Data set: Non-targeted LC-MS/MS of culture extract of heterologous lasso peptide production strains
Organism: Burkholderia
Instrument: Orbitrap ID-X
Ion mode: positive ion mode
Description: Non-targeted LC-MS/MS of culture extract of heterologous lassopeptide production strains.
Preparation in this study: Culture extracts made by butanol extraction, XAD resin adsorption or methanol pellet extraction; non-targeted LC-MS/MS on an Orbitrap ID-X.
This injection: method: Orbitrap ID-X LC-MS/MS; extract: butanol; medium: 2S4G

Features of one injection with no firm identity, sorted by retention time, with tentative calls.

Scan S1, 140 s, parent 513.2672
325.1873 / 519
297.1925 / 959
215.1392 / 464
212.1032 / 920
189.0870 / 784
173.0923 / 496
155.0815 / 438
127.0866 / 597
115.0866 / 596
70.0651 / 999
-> Likely formula C22H36N6O8 ([M+H]+, ion C22H37N6O8+). A better scan would help confirm this.
Peak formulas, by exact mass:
70.0651 = C4H8N+
115.0866 = C5H11N2O+
127.0866 = C6H11N2O+
155.0815 = C7H11N2O2+
173.0923 = C7H13N2O3+
189.0870 = C7H13N2O4+
212.1032 = C9H14N3O3+
215.1392 = C10H19N2O3+
297.1925 = C14H25N4O3+
325.1873 = C15H25N4O4+
Possible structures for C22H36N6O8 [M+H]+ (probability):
CC(C)C(NC(=O)C1CCCN1C(=O)CN)C(=O)NCC(=O)N1CCCC1C(=O)NC(CO)C(=O)O (0.09)
CC(NC(=O)C1CC(O)CN1C(=O)CNC(=O)C(NC(=O)C1CCCN1C(=O)CN)C(C)C)C(=O)O (in silico) (0.06)
other (0.85)

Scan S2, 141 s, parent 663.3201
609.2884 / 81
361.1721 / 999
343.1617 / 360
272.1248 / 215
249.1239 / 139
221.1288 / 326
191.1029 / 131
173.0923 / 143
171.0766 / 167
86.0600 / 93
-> Small ions: 173.0923 C7H13N2O3+, 171.0766 C7H11N2O3+, 86.0600 C4H8NO+. Ranked ion formulas (unconfirmed): C27H47N6O13+, score 0.31. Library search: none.

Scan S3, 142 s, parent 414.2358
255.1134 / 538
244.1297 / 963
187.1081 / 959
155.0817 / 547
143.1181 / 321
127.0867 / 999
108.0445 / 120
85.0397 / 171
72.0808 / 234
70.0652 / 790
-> Tentatively CC(N)C(=O)NC(C(=O)NCC(=O)N1CCCC1C(=O)NC(C)C(=O)O)C(C)C or a related isomer (C18H31N5O6, [M+H]+). Likely class: Polypeptides.
Peak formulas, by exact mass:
70.0652 = C4H8N+
72.0808 = C4H10N+
85.0397 = C3H5N2O+
108.0445 = C6H6NO+
127.0867 = C6H11N2O+
143.1181 = C7H15N2O+
155.0817 = C7H11N2O2+
187.1081 = C8H15N2O3+
244.1297 = C10H18N3O4+
255.1134 = C15H15N2O2+
Possible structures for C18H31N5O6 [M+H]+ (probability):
CC(N)C(=O)NC(C(=O)NCC(=O)N1CCCC1C(=O)NC(C)C(=O)O)C(C)C (0.39)
CC(NC(=O)C1CCCN1C(=O)CNC(=O)C(C)NC(=O)C(N)C(C)C)C(=O)O (in silico) (0.03)
other (0.58)

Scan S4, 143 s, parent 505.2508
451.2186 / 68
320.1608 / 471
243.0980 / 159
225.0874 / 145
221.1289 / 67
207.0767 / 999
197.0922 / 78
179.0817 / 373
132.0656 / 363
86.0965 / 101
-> Small ions: 132.0656 C5H10NO3+, 86.0965 C5H12N+. Formula: undetermined. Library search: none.

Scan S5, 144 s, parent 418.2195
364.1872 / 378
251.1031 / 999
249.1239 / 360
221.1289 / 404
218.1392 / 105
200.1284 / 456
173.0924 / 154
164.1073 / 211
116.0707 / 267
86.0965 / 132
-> Mass differences fit 3 H2O to 364.1872. Small ions: 173.0924 C7H13N2O3+, 164.1073 C10H14NO+, 116.0707 C5H10NO2+, 86.0965 C5H12N+. Formula: undetermined. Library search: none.

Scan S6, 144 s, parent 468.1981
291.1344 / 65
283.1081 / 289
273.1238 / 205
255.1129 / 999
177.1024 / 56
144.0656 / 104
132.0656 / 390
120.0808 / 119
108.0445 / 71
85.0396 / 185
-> Likely formula C21H29N3O9 ([M+H]+, ion C21H30N3O9+). A better scan would help confirm this.
Peak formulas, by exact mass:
85.0396 = C3H5N2O+
108.0445 = C6H6NO+
120.0808 = C8H10N+
132.0656 = C5H10NO3+
144.0656 = C6H10NO3+
177.1024 = C10H13N2O+
255.1129 = C15H15N2O2+
273.1238 = C15H17N2O3+
291.1344 = C15H19N2O4+

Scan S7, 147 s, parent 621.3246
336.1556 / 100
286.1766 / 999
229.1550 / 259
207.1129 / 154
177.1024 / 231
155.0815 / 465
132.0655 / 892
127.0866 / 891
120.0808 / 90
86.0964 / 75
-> Small ions: 155.0815 C7H11N2O2+, 132.0655 C5H10NO3+, 127.0866 C6H11N2O+, 120.0808 C8H10N+, 86.0964 C5H12N+. Ranked ion formulas (unconfirmed): C28H49N2O13+, score 0.11. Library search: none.

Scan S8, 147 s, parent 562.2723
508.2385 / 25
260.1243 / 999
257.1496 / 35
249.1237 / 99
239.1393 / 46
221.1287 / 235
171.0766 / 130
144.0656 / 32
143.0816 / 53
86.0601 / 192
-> Composition C23H40N5O11+; not identified further. A better scan would help confirm this.
Peak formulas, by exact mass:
86.0601 = C4H8NO+
143.0816 = C6H11N2O2+
171.0766 = C7H11N2O3+
221.1287 = C12H17N2O2+
239.1393 = C12H19N2O3+
249.1237 = C13H17N2O3+
260.1243 = C10H18N3O5+

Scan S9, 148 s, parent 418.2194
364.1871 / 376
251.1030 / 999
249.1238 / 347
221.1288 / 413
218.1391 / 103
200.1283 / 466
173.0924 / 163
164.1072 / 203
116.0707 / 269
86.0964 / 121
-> Mass differences fit 3 H2O to 364.1871. Small ions: 173.0924 C7H13N2O3+, 164.1072 C10H14NO+, 116.0707 C5H10NO2+, 86.0964 C5H12N+. Formula: undetermined. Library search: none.

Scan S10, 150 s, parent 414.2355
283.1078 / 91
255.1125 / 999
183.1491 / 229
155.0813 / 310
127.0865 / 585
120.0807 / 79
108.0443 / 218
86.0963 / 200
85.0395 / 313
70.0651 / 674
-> Likely formula C18H31N5O6 ([M+H]+, ion C18H32N5O6+). Likely class: Polypeptides. A better scan would help confirm this.
Peak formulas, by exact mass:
70.0651 = C4H8N+
85.0395 = C3H5N2O+
86.0963 = C5H12N+
108.0443 = C6H6NO+
120.0807 = C8H10N+
127.0865 = C6H11N2O+
155.0813 = C7H11N2O2+
183.1491 = C10H19N2O+
255.1125 = C15H15N2O2+
Possible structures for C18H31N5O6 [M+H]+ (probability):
CC(N)C(=O)NC(C(=O)NCC(=O)N1CCCC1C(=O)NC(C)C(=O)O)C(C)C (0.32)
CC(NC(=O)C1CCCN1C(=O)CNC(=O)C(C)NC(=O)C(N)C(C)C)C(=O)O (in silico) (0.03)
other (0.65)

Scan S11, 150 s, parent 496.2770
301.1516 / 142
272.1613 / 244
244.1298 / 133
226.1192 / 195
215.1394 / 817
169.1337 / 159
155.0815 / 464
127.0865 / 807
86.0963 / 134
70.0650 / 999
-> Small ions: 169.1337 C9H17N2O+, 155.0815 C7H11N2O2+, 127.0865 C6H11N2O+, 86.0963 C5H12N+, 70.0650 C4H8N+. Ranked ion formulas (unconfirmed): C23H38N5O7+, score 0.16. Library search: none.

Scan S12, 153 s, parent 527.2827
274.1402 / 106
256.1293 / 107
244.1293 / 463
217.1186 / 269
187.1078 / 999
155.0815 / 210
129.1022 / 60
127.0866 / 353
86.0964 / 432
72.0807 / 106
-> Tentative composition C23H39N6O8+.
Peak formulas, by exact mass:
72.0807 = C4H10N+
86.0964 = C5H12N+
127.0866 = C6H11N2O+
129.1022 = C6H13N2O+
155.0815 = C7H11N2O2+
187.1078 = C8H15N2O3+
217.1186 = C9H17N2O4+
244.1293 = C10H18N3O4+
256.1293 = C11H18N3O4+
274.1402 = C11H20N3O5+

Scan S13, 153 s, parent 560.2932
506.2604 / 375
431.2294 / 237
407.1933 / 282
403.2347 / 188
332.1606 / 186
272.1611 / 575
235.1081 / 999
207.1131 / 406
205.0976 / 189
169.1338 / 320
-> Likely formula C24H41N5O10 ([M+H]+, ion C24H42N5O10+). A better scan would help confirm this.
Peak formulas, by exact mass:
169.1338 = C9H17N2O+
205.0976 = C11H13N2O2+
207.1131 = C11H15N2O2+
235.1081 = C12H15N2O3+
272.1611 = C12H22N3O4+
332.1606 = C19H24O5+•
403.2347 = C21H31N4O4+
407.1933 = C21H29NO7+•
506.2604 = C24H36N5O7+ (loss of 3 H2O)

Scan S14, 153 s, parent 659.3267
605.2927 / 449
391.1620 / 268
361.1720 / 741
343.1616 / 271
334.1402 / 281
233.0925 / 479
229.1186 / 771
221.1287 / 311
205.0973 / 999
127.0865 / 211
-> Mass differences fit 3 H2O to 605.2927. Small ions: 127.0865 C6H11N2O+. Formula: undetermined. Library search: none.

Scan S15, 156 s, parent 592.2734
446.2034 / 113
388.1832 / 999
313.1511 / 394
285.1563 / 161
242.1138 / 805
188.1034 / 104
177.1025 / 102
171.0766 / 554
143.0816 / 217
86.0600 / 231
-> Likely formula C26H37N7O9 ([M+H]+, ion C26H38N7O9+).
Peak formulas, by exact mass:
86.0600 = C4H8NO+
143.0816 = C6H11N2O2+
171.0766 = C7H11N2O3+
177.1025 = C10H13N2O+
188.1034 = C7H14N3O3+
242.1138 = C10H16N3O4+
285.1563 = C12H21N4O4+
313.1511 = C13H21N4O5+
388.1832 = C15H26N5O7+
446.2034 = C21H28N5O6+
Possible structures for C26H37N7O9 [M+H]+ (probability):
CC(NC(=O)CNC(=O)C1CC(O)CN1C(=O)C(Cc1ccccc1)NC(=O)CN)C(=O)NC(C)C(=O)NCC(=O)O (in silico) (0.15)
other (0.85)

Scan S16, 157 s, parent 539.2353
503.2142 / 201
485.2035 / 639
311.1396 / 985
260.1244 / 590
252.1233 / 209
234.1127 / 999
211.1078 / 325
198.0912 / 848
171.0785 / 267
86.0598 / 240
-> Mass differences fit 2 H2O to 503.2142, 3 H2O to 485.2035. Small ions: 86.0598 C4H8NO+. Ranked ion formulas (unconfirmed): C24H35N4O10+, score 0.18. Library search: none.

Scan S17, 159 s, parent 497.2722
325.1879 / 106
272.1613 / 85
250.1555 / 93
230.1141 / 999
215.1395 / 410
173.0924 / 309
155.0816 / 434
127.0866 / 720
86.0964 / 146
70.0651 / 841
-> Tentatively CCC(C)C(NC(=O)C1CCCN1C(=O)CN)C(=O)N1CCCC1C(=O)NC(CC(N)=O)C(=O)O or a related isomer (C22H36N6O7, [M+H]+). Likely class: Polypeptides.
Peak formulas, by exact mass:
70.0651 = C4H8N+
86.0964 = C5H12N+
127.0866 = C6H11N2O+
155.0816 = C7H11N2O2+
173.0924 = C7H13N2O3+
215.1395 = C10H19N2O3+
230.1141 = C9H16N3O4+
250.1555 = C13H20N3O2+
272.1613 = C12H22N3O4+
325.1879 = C15H25N4O4+
Possible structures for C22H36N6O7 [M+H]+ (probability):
CCC(C)C(NC(=O)C1CCCN1C(=O)CN)C(=O)N1CCCC1C(=O)NC(CC(N)=O)C(=O)O (0.20)
CC(C)CC(NC(=O)C1CCCN1C(=O)CN)C(=O)N1CCCC1C(=O)NC(CC(N)=O)C(=O)O (in silico) (0.06)
other (0.74)

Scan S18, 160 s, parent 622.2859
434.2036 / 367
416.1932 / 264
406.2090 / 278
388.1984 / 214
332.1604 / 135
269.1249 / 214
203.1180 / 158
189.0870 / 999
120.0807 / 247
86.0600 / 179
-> Small ions: 120.0807 C8H10N+, 86.0600 C4H8NO+. Formula: undetermined. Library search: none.

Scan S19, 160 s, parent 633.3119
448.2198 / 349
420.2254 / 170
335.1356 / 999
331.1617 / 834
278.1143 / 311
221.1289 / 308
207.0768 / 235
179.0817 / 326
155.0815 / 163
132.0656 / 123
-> Small ions: 155.0815 C7H11N2O2+, 132.0656 C5H10NO3+. Formula: undetermined. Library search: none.

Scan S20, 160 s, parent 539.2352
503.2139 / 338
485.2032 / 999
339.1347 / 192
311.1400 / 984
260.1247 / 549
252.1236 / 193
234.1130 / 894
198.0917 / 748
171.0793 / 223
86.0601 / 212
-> Mass differences fit 2 H2O to 503.2139, 3 H2O to 485.2032. Small ions: 86.0601 C4H8NO+. Ranked ion formulas (unconfirmed): C24H35N4O10+, score 0.19. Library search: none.

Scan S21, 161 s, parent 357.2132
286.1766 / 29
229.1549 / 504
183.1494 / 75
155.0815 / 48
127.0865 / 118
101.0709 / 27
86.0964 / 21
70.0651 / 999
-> Tentatively CCC(C)C(NC(=O)C1CCCN1C(=O)CNC(=O)C(C)N)C(=O)O or a related isomer (C16H28N4O5, [M+H]+). Likely class: Polypeptides.
Peak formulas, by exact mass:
70.0651 = C4H8N+
127.0865 = C6H11N2O+
155.0815 = C7H11N2O2+
183.1494 = C10H19N2O+
229.1549 = C11H21N2O3+
Possible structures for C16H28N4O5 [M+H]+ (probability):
CCC(C)C(NC(=O)C1CCCN1C(=O)CNC(=O)C(C)N)C(=O)O (0.12)
CC(C)CC(NC(=O)C1CCCN1C(=O)CNC(=O)C(C)N)C(=O)O (in silico) (0.03)
other (0.85)

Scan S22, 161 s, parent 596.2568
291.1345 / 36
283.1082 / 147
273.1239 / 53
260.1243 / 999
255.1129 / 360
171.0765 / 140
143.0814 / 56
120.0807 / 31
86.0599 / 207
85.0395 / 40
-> Small ions: 171.0765 C7H11N2O3+, 143.0814 C6H11N2O2+, 86.0599 C4H8NO+. Formula: undetermined. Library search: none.

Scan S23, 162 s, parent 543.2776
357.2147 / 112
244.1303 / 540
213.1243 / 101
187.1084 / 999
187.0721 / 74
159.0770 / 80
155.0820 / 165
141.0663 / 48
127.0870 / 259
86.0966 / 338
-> Likely formula C23H38N6O9 ([M+H]+, ion C23H39N6O9+). A better scan would help confirm this.
Peak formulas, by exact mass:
86.0966 = C5H12N+
127.0870 = C6H11N2O+
141.0663 = C6H9N2O2+
155.0820 = C7H11N2O2+
159.0770 = C6H11N2O3+
187.1084 = C8H15N2O3+
213.1243 = C10H17N2O3+

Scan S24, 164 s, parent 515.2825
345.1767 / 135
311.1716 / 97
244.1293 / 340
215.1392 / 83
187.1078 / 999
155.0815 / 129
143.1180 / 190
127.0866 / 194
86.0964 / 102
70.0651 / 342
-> Likely formula C22H38N6O8 ([M+H]+, ion C22H39N6O8+). A better scan would help confirm this.
Peak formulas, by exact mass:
70.0651 = C4H8N+
86.0964 = C5H12N+
127.0866 = C6H11N2O+
143.1180 = C7H15N2O+
155.0815 = C7H11N2O2+
187.1078 = C8H15N2O3+
215.1392 = C10H19N2O3+
244.1293 = C10H18N3O4+
311.1716 = C14H23N4O4+
345.1767 = C14H25N4O6+

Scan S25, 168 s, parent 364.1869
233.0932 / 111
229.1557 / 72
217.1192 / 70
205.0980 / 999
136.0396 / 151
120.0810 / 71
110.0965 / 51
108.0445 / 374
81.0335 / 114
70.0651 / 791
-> Likely formula C18H25N3O5 ([M+H]+, ion C18H26N3O5+).
Peak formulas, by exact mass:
70.0651 = C4H8N+
81.0335 = C5H5O+
108.0445 = C6H6NO+
110.0965 = C7H12N+
120.0810 = C8H10N+
136.0396 = C7H6NO2+
205.0980 = C11H13N2O2+
217.1192 = C9H17N2O4+
229.1557 = C11H21N2O3+
233.0932 = C12H13N2O3+

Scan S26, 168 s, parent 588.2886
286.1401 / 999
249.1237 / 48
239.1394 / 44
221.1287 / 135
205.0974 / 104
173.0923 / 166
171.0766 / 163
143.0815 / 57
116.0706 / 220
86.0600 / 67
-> Small ions: 173.0923 C7H13N2O3+, 171.0766 C7H11N2O3+, 143.0815 C6H11N2O2+, 116.0706 C5H10NO2+, 86.0600 C4H8NO+. Ranked ion formulas (unconfirmed): C25H42N5O11+, score 0.24. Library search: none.

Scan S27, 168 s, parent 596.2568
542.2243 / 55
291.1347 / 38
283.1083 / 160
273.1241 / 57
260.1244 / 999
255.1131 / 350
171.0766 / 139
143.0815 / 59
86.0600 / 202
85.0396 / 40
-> Small ions: 171.0766 C7H11N2O3+, 143.0815 C6H11N2O2+, 86.0600 C4H8NO+. Formula: undetermined. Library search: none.

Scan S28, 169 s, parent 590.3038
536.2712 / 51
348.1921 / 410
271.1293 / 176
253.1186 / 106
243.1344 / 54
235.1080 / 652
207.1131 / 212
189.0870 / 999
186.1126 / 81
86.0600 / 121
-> Small ions: 86.0600 C4H8NO+. Formula: undetermined. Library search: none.

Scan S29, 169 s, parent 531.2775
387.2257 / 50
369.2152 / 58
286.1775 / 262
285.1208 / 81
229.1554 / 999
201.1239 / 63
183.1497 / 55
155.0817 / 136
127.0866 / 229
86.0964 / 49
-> Likely formula C22H38N6O9 ([M+H]+, ion C22H39N6O9+). A better scan would help confirm this.
Peak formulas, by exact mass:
86.0964 = C5H12N+
127.0866 = C6H11N2O+
155.0817 = C7H11N2O2+
183.1497 = C10H19N2O+
201.1239 = C9H17N2O3+
229.1554 = C11H21N2O3+

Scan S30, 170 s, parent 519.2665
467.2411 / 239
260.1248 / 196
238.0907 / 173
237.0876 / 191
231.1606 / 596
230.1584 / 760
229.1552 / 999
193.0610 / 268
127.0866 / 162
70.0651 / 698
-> Likely formula C22H38N4O10 ([M+H]+, ion C22H39N4O10+). A better scan would help confirm this.
Peak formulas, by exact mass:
70.0651 = C4H8N+
127.0866 = C6H11N2O+
193.0610 = C9H9N2O3+
229.1552 = C11H21N2O3+
231.1606 = C13H19N4+
237.0876 = C11H13N2O4+
260.1248 = C10H18N3O5+

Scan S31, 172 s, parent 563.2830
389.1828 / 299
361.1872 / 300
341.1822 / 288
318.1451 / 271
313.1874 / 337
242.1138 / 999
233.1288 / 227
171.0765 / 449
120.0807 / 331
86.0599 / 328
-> Likely formula C26H38N6O8 ([M+H]+, ion C26H39N6O8+).
Peak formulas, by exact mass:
86.0599 = C4H8NO+
120.0807 = C8H10N+
171.0765 = C7H11N2O3+
233.1288 = C13H17N2O2+
242.1138 = C10H16N3O4+
313.1874 = C14H25N4O4+
318.1451 = C16H20N3O4+
341.1822 = C15H25N4O5+
389.1828 = C19H25N4O5+
Possible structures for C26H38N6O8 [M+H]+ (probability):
CC(NC(=O)CNC(=O)C1CC(O)CN1C(=O)C(N)Cc1ccccc1)C(=O)NC(C(=O)NCC(=O)O)C(C)C (in silico) (0.18)
other (0.82)

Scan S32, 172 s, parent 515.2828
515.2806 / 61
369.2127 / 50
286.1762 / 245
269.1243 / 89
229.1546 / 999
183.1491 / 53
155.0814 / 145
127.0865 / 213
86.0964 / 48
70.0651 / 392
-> Tentative composition C22H39N6O8+.
Peak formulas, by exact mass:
70.0651 = C4H8N+
86.0964 = C5H12N+
127.0865 = C6H11N2O+
155.0814 = C7H11N2O2+
183.1491 = C10H19N2O+
229.1546 = C11H21N2O3+
286.1762 = C13H24N3O4+
369.2127 = C17H29N4O5+
515.2806 = precursor

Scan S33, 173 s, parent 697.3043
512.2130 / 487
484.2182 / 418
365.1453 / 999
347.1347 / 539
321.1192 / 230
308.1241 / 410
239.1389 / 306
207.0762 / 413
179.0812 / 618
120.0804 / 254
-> Small ions: 120.0804 C8H10N+. Formula: undetermined. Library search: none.

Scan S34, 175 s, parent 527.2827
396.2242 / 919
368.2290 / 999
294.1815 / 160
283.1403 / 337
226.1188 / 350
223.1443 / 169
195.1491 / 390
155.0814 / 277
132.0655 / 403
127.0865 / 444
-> Likely formula C23H38N6O8 ([M+H]+, ion C23H39N6O8+).
Peak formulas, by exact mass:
127.0865 = C6H11N2O+
132.0655 = C5H10NO3+
155.0814 = C7H11N2O2+
195.1491 = C11H19N2O+
223.1443 = C12H19N2O2+
226.1188 = C10H16N3O3+
283.1403 = C12H19N4O4+
294.1815 = C15H24N3O3+
396.2242 = C18H30N5O5+
